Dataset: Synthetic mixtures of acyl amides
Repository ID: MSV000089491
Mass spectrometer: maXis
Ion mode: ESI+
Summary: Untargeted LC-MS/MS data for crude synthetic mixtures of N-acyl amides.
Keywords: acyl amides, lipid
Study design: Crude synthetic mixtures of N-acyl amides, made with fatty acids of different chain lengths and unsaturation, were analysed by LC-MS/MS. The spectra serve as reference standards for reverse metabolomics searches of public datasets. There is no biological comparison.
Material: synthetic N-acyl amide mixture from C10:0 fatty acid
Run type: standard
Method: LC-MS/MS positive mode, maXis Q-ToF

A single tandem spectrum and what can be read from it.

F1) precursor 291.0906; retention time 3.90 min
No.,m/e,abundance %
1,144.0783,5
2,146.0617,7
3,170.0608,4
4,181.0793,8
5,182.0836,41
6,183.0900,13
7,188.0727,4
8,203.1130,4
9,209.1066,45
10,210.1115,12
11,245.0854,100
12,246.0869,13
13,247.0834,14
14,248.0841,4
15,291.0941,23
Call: C15H16ClN2O2+; most likely C15H15ClN2O2 as [M+H]+. No structure assigned.
Peak assignments: 170.0608 C11H8NO+; 181.0793 C11H14Cl+; 182.0836 C12H10N2+•; 245.0854 C14H14ClN2+ (loss of CH2O2)
